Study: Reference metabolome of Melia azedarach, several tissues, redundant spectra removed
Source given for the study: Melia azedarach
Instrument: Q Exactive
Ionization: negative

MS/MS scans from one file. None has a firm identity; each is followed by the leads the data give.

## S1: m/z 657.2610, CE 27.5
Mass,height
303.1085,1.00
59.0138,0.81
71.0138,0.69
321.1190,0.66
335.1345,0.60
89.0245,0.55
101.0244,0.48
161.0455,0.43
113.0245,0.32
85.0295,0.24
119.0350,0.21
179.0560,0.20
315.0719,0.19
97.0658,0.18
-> Tentative composition C27H45O18-. Estimated probability 0.61.
Peak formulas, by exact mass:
  59.0138: C2H3O2-
  71.0138: C3H3O2-
  85.0295: C4H5O2-
  89.0245: C3H5O3-
  97.0658: C6H9O-
  101.0244: C4H5O3-
  113.0245: C5H5O3-
  119.0350: C4H7O4-
  161.0455: C6H9O5-
  179.0560: C6H11O6-
  303.1085: C13H19O8-
  321.1190: C13H21O9-

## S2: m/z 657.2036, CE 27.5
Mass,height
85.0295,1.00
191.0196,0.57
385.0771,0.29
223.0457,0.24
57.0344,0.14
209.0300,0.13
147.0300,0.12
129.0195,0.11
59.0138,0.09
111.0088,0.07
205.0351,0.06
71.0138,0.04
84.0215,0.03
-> Ion C29H37O17-, likely [M-H]- of C29H38O17; structure open. Estimated probability 0.84.
Peak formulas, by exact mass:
  57.0344: C3H5O-
  59.0138: C2H3O2-
  71.0138: C3H3O2-
  85.0295: C4H5O2-
  111.0088: C5H3O3-
  129.0195: C5H5O4-
  147.0300: C5H7O5-
  191.0196: C6H7O7-
  205.0351: C7H9O7-
  209.0300: C6H9O8-
  223.0457: C7H11O8-

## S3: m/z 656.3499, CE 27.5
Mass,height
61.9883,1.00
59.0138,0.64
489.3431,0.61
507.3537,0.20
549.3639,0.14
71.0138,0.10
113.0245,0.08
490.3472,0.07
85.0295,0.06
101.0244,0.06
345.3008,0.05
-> By mass alone: 113.0245 C5H5O3-, 101.0244 C4H5O3-, 85.0295 C4H5O2-, 71.0138 C3H3O2-, 59.0138 C2H3O2-. Formula: undetermined. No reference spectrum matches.

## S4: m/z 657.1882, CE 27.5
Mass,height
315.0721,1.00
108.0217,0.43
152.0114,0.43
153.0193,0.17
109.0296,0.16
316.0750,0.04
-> Candidate ion formulas, none certain: C25H37O20- (94% of fragment height); C38H29N2O9- (94% of fragment height). Assuming C25H37O20-: peaks explained: 315.0721 C13H15O9-, 153.0193 C7H5O4-, 109.0296 C6H5O2-. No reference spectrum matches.

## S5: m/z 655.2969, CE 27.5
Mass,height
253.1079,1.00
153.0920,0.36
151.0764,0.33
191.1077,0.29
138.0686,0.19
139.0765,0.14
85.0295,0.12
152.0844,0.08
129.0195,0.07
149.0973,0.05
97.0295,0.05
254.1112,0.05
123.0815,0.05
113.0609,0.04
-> Tentative composition C32H47O14-. Estimated probability 0.84.
Peak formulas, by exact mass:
  85.0295: C4H5O2-
  97.0295: C5H5O2-
  113.0609: C6H9O2-
  123.0815: C8H11O-
  129.0195: C5H5O4-
  138.0686: C8H10O2-•
  139.0765: C8H11O2-
  149.0973: C10H13O-
  151.0764: C9H11O2-
  153.0920: C9H13O2-
  191.1077: C12H15O2-
  253.1079: C13H17O5-

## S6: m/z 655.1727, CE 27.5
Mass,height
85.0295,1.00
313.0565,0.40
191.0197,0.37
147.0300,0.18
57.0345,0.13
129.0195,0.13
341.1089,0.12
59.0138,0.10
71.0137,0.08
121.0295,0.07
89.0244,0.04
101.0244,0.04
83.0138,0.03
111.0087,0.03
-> Ion C25H35O20-, likely [M-H]- of C25H36O20; structure open. Estimated probability 0.84.
Peak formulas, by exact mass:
  57.0345: C3H5O-
  59.0138: C2H3O2-
  71.0137: C3H3O2-
  85.0295: C4H5O2-
  89.0244: C3H5O3-
  121.0295: C7H5O2-
  129.0195: C5H5O4-
  147.0300: C5H7O5-
  191.0197: C6H7O7-
  313.0565: C13H13O9-
  341.1089: C12H21O11-

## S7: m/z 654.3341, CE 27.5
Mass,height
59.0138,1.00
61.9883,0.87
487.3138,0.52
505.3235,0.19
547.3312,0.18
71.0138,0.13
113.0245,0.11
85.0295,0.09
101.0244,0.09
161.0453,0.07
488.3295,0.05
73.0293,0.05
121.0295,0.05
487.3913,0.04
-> By mass alone: 113.0245 C5H5O3-, 101.0244 C4H5O3-, 85.0295 C4H5O2-, 71.0138 C3H3O2-, 59.0138 C2H3O2-. Formula: undetermined. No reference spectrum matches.

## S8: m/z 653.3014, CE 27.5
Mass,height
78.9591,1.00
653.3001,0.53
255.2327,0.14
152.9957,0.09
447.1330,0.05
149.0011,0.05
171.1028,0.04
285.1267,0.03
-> Tentative composition C33H51O9P2-. Estimated probability 0.64.
Peak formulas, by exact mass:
  78.9591: O3P-
  149.0011: C4H6O4P-
  152.9957: C3H6O5P-
  255.2327: C16H31O2-
  653.3001: precursor

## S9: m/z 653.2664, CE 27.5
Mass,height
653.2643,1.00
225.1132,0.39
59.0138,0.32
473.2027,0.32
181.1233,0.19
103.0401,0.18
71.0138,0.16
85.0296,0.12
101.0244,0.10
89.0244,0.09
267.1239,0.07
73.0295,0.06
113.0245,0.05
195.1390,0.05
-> Tentative composition C28H45O17-. Estimated probability 0.81.
Peak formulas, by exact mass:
  59.0138: C2H3O2-
  71.0138: C3H3O2-
  73.0295: C3H5O2-
  85.0296: C4H5O2-
  89.0244: C3H5O3-
  101.0244: C4H5O3-
  103.0401: C4H7O3-
  113.0245: C5H5O3-
  181.1233: C11H17O2-
  195.1390: C12H19O2-
  225.1132: C12H17O4-
  267.1239: C14H19O5-
  473.2027: C22H33O11-
  653.2643: precursor

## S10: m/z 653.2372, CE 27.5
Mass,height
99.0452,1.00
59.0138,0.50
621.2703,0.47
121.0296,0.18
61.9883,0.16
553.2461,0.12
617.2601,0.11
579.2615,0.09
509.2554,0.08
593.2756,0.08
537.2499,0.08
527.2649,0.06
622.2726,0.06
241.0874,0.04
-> Tentative composition C32H42ClO12-. Estimated probability 0.78.
Peak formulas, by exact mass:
  59.0138: C2H3O2-
  99.0452: C5H7O2-
  121.0296: C7H5O2-
  241.0874: C15H13O3-
  509.2554: C30H37O7-
  527.2649: C30H39O8-
  537.2499: C31H37O8-
  553.2461: C31H37O9- loss of CH5ClO3
  617.2601: C32H41O12- loss of HCl

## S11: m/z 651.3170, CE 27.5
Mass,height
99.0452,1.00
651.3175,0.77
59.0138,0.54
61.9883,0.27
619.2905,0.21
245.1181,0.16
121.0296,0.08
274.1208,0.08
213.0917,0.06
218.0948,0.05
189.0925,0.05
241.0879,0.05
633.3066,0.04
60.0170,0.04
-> By mass alone: 99.0452 C5H7O2-, 59.0138 C2H3O2-. Formula: undetermined. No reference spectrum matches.

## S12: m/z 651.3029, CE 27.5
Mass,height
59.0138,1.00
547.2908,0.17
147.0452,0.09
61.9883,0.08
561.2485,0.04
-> Tentative composition C33H47O13-. Estimated probability 0.86.
Peak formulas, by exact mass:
  59.0138: C2H3O2-
  147.0452: C9H7O2-

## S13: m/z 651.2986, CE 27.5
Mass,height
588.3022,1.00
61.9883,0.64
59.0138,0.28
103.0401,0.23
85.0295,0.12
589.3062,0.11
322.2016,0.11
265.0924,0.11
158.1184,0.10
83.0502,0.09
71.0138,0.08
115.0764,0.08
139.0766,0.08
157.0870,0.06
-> By mass alone: 157.0870 C8H13O3-, 115.0764 C6H11O2-, 103.0401 C4H7O3-, 85.0295 C4H5O2-, 83.0502 C5H7O-, 71.0138 C3H3O2-, 59.0138 C2H3O2-. Formula: undetermined. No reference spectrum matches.

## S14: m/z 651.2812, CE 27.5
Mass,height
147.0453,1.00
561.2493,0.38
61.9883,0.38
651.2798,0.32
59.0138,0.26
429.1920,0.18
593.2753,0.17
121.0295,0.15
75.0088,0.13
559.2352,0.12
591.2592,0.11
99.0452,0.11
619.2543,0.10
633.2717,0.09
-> Tentative composition C36H43O11-. Estimated probability 0.82.
Peak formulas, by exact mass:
  59.0138: C2H3O2-
  75.0088: C2H3O3-
  99.0452: C5H7O2-
  121.0295: C7H5O2-
  147.0453: C9H7O2-
  429.1920: C24H29O7-
  559.2352: C33H35O8- loss of C3H8O3
  561.2493: C33H37O8- loss of C3H6O3
  593.2753: C34H41O9- loss of C2H2O2
  633.2717: C36H41O10- loss of H2O
  651.2798: precursor

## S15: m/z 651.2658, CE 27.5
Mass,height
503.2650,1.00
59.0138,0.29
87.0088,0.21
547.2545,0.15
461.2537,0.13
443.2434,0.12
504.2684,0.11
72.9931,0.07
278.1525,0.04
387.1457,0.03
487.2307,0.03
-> Ion C32H43O14-, likely [M-H]- of C32H44O14; structure open. Estimated probability 0.90.
Peak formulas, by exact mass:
  59.0138: C2H3O2-
  72.9931: C2HO3-
  87.0088: C3H3O3-
  503.2650: C28H39O8-
